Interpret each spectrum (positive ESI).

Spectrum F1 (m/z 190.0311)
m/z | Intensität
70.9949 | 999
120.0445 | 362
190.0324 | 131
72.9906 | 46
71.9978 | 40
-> [M+H-H2O]+ of C10H9NO2S; a weak lead is Aeruginol, OCc1csc(-c2ccccc2O)n1 or something close to it. Confidence 0.51. It comes off at 21.9 min.
Candidates for C10H9NO2S [M+H-H2O]+, with the chance of each: Aeruginol, OCc1csc(-c2ccccc2O)n1: 49% | something else: 51%

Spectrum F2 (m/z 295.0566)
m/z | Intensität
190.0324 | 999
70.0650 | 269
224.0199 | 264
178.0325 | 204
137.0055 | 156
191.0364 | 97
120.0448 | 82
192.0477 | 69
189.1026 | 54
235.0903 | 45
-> C13H15N2O2S2+; most likely C13H14N2O2S2 as [M+H]+. No structure assigned. Confidence 0.83. It comes off at 21.7 min.

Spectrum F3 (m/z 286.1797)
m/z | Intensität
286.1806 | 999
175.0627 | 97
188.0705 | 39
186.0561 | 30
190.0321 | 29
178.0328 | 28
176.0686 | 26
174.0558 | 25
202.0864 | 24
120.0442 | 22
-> C18H24NO2+; most likely C18H23NO2 as [M+H]+. No structure assigned. Confidence 0.80. It comes off at 22.3 min.
Candidates for C18H23NO2 [M+H]+, with the chance of each: 1-hydroxy-2-(non-1-en-1-yl)quinolin-4-one, CCCCCCCC=Cc1cc(=O)c2ccccc2n1O: 31% | 1-hydroxy-2-[(E)-non-2-enyl]quinolin-4-one, CCCCCCC=CCc1cc(=O)c2ccccc2n1O: 13% | 3-(3-cyclohexylpropyl)-4-hydroxy-1H-quinolin-2-one, O=c1[nH]c2ccccc2c(O)c1CCCC1CCCCC1: 3% | something else: 53%

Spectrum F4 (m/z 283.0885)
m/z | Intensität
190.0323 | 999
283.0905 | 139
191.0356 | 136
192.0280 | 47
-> Ranked ion formulas (unconfirmed): C16H15N2OS+ (score 0.22, explains 70%). It comes off at 22.0 min.

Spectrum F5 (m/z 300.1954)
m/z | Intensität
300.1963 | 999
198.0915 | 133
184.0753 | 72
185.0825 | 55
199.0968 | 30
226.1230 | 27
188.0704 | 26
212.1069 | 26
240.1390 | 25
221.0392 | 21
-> Unknown. It comes off at 22.2 min.

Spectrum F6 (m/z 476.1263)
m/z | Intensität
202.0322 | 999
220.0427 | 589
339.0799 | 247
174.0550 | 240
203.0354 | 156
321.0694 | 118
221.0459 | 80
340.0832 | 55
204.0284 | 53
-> Ranked ion formulas (unconfirmed): C25H22N3O5S+ (score 0.35, explains 93%). It comes off at 21.6 min.

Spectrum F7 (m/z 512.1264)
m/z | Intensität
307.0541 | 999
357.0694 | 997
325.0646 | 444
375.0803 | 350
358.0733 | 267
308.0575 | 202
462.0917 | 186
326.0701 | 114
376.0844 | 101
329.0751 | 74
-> Ranked ion formulas (unconfirmed): C28H22N3O5S+ (score 0.19, explains 100%). It comes off at 22.2 min.

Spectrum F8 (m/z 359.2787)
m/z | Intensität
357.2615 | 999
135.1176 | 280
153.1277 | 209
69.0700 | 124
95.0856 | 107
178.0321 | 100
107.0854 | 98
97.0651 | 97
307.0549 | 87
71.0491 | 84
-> Best ion formula, uncertain: C20H39O5+. It comes off at 22.3 min.

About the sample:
Species: Pseudomonas aeruginosa
MS platform: maXis
Preparation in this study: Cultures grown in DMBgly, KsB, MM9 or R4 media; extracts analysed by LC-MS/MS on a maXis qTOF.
Strain: TUEPA
Medium: DMBgly
Project: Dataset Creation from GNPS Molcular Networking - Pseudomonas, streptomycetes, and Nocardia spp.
